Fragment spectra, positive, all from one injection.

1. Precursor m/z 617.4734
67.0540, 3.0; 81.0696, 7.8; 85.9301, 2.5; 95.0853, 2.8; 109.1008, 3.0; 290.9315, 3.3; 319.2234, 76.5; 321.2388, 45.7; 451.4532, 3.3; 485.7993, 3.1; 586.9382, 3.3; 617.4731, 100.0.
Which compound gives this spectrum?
Best ion formula, uncertain: C36H66NaO6+. RT 535 s.
Annotated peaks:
m/z 81.0696 C6H9+
m/z 319.2234 C18H32NaO3+
m/z 321.2388 C18H34NaO3+
m/z 617.4731 precursor

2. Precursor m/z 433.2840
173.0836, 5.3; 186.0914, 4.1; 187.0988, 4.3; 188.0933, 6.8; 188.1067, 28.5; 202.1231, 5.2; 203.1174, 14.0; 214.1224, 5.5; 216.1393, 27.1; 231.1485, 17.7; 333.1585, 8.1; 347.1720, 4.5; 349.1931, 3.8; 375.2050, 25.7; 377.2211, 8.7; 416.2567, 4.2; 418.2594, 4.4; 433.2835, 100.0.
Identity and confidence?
Likely CCOc1ccc2c(c1)C(C)=CC(C)(C)N2c1cc(OCC)cc2c1NC(C)(C)C=C2C (C28H36N2O2, [M+H]+). RT 541 s.
Candidates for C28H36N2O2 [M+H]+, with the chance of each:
CCOc1ccc2c(c1)C(C)=CC(C)(C)N2c1cc(OCC)cc2c1NC(C)(C)C=C2C, p=0.79
something else, p=0.21
Annotated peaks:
m/z 173.0836 C11H11NO+•
m/z 186.0914 C12H12NO+
m/z 187.0988 C12H13NO+•
m/z 188.0933 C11H12N2O+•
m/z 188.1067 C12H14NO+
m/z 202.1231 C13H16NO+
m/z 203.1174 C12H15N2O+
m/z 214.1224 C14H16NO+
m/z 231.1485 C14H19N2O+
m/z 333.1585 C21H21N2O2+
m/z 375.2050 C24H27N2O2+ (C4H10 lost)
m/z 377.2211 C24H29N2O2+ (C4H8 lost)
m/z 416.2567 C28H34NO2+ (NH3 lost)
m/z 418.2594 C27H34N2O2+•
m/z 433.2835 precursor

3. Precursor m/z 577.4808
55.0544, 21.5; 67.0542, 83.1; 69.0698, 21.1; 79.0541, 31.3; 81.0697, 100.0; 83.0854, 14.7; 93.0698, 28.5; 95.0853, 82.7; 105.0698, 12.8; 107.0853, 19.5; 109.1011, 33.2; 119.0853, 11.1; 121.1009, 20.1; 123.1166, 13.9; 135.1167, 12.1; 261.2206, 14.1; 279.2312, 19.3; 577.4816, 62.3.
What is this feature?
Composition C36H65O5+; not identified further. This scan alone may not settle the call. RT 540 s.
Annotated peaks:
m/z 55.0544 C4H7+
m/z 67.0542 C5H7+
m/z 69.0698 C5H9+
m/z 79.0541 C6H7+
m/z 81.0697 C6H9+
m/z 83.0854 C6H11+
m/z 93.0698 C7H9+
m/z 95.0853 C7H11+
m/z 105.0698 C8H9+
m/z 107.0853 C8H11+
m/z 109.1011 C8H13+
m/z 119.0853 C9H11+
m/z 121.1009 C9H13+
m/z 123.1166 C9H15+
m/z 135.1167 C10H15+
m/z 261.2206 C18H29O+
m/z 279.2312 C18H31O2+
m/z 577.4816 precursor

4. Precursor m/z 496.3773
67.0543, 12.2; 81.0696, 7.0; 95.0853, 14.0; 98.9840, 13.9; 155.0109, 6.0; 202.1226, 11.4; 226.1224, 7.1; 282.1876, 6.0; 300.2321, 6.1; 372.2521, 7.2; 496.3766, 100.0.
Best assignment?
Best ion formula, uncertain: C32H50NO3+. RT 554 s.
Candidates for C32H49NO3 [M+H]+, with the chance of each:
CC(=O)OC1CCC2(CC(C)=NO2)C(=CC=C2CCCC3(C)C2CCC3C(C)C=CC(C)C(C)C)C1, p=0.10
something else, p=0.90
Annotated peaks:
m/z 67.0543 C5H7+
m/z 81.0696 C6H9+
m/z 95.0853 C7H11+
m/z 202.1226 C13H16NO+
m/z 226.1224 C15H16NO+
m/z 300.2321 C20H30NO+
m/z 372.2521 C23H34NO3+
m/z 496.3766 precursor

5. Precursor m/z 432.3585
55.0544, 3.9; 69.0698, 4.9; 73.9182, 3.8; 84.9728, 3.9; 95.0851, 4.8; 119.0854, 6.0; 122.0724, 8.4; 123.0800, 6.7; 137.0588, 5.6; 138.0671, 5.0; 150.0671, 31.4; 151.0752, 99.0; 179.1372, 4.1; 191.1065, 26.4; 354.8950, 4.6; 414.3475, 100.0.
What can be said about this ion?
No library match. Tentative formulas, best first: C26H46N3O2+, score 0.84. Top candidate: [M+H]+ of C26H45N3O2. If C26H46N3O2+: fragments: 414.3475 C26H44N3O+, 191.1065 C12H15O2+, 151.0752 C9H11O2+, 137.0588 C8H9O2+, 123.0800 C8H11O+, 119.0854 C9H11+, 95.0851 C7H11+, 69.0698 C5H9+. Neutral losses: H2O to 414.3475. RT 538 s.

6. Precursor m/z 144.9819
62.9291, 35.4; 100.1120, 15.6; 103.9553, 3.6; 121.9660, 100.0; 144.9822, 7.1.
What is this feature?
Reads as inorganic or metal-containing ion. RT 564 s.

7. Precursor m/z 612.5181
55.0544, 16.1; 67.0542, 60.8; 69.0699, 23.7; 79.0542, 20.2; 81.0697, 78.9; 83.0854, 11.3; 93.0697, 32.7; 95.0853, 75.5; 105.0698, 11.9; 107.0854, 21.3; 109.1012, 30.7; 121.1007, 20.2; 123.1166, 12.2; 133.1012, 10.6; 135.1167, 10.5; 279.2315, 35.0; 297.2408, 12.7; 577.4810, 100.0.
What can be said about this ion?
Best ion formula, uncertain: C36H70NO6+. RT 539 s.
Annotated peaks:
m/z 55.0544 C4H7+
m/z 67.0542 C5H7+
m/z 69.0699 C5H9+
m/z 79.0542 C6H7+
m/z 81.0697 C6H9+
m/z 83.0854 C6H11+
m/z 93.0697 C7H9+
m/z 95.0853 C7H11+
m/z 105.0698 C8H9+
m/z 107.0854 C8H11+
m/z 109.1012 C8H13+
m/z 121.1007 C9H13+
m/z 123.1166 C9H15+
m/z 133.1012 C10H13+
m/z 135.1167 C10H15+
m/z 279.2315 C18H31O2+
m/z 297.2408 C18H33O3+
m/z 577.4810 C36H65O5+ (H2O + NH3 lost)

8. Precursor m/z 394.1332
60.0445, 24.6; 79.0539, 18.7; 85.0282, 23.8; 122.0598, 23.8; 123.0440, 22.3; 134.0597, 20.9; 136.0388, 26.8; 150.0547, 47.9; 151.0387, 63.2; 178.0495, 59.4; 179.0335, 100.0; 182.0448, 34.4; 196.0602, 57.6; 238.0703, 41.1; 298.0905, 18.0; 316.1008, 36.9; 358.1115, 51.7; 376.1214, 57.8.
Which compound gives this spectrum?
Tentatively CC(=O)NC1C(O)CC(O)(C(=O)O)OC1C(OC(C)=O)C(O)COC(C)=O or a related isomer (C15H23NO11, [M+H]+). RT 532 s.
Candidates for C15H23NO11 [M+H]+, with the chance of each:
CC(=O)NC1C(O)CC(O)(C(=O)O)OC1C(OC(C)=O)C(O)COC(C)=O, p=0.20
CC(=O)NC1C(O)CC(O)(C(=O)O)OC1C(O)C(COC(C)=O)OC(C)=O, p=0.14
CC(=O)NC(C(O)CC(=O)C(=O)O)C(O)C(OC(C)=O)C(O)COC(C)=O, p=0.06
CC(=O)NC(C(O)CC(=O)C(=O)O)C(O)C(O)C(COC(C)=O)OC(C)=O, p=0.04
something else, p=0.56
Annotated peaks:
m/z 60.0445 C2H6NO+
m/z 79.0539 C6H7+
m/z 85.0282 C4H5O2+
m/z 122.0598 C7H8NO+
m/z 123.0440 C7H7O2+
m/z 134.0597 C8H8NO+
m/z 136.0388 C7H6NO2+
m/z 150.0547 C8H8NO2+
m/z 151.0387 C8H7O3+
m/z 178.0495 C9H8NO3+
m/z 179.0335 C9H7O4+
m/z 182.0448 C8H8NO4+
m/z 196.0602 C9H10NO4+
m/z 298.0905 C13H16NO7+ (C2H8O4 lost)
m/z 358.1115 C15H20NO9+ (2 H2O lost)

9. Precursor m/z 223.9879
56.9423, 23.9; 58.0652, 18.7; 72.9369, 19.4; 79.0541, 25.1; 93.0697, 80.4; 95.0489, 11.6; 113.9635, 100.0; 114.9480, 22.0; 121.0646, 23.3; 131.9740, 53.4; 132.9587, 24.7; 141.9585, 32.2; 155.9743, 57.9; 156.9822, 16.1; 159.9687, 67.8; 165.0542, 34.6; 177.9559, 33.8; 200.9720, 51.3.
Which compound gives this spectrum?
Reads as inorganic or metal-containing ion. RT 536 s.

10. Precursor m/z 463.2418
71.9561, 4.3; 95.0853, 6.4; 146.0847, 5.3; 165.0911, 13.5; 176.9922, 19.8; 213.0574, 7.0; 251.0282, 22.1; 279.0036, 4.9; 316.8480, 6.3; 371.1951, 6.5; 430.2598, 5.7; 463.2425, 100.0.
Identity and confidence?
A weak lead: LPG O-14:1, C20H41O8P, [M+Na]+. This scan alone may not settle the call. RT 526 s.
Annotated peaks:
m/z 95.0853 C7H11+
m/z 165.0911 C10H13O2+
m/z 176.9922 C3H7NaO5P+
m/z 251.0282 C6H13NaO7P+
m/z 371.1951 C17H33NaO5P+ (C3H8O3 lost)
m/z 463.2425 precursor

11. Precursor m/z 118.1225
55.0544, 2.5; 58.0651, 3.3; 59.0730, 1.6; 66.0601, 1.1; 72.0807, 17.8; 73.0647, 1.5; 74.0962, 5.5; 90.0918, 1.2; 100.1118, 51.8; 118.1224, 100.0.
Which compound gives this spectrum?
Likely N,N-Diethylethanolamine, CCN(CC)CCO (C6H15NO, [M+H]+). Likely class: Organonitrogen compounds. RT 573 s.
Candidates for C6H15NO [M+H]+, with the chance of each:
N,N-Diethylethanolamine, CCN(CC)CCO, p=0.89
something else, p=0.11
Annotated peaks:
m/z 55.0544 C4H7+ (C2H9NO lost)
m/z 58.0651 C3H8N+ (C3H8O lost)
m/z 72.0807 C4H10N+ (C2H6O lost)
m/z 74.0962 C4H12N+ (C2H4O lost)
m/z 100.1118 C6H14N+ (H2O lost)
m/z 118.1224 precursor

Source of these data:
Species: Mus musculus
Acquired on: Q Exactive
Study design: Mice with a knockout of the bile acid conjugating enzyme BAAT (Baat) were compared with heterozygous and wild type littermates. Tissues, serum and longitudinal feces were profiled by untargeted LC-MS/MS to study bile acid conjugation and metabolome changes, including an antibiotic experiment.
Run details: material: feces; extract: 70% methanol; genotype: Baat knockout
Study: BAAT knockout mouse metabolome
Keywords: Mouse, bile acid, BAAT
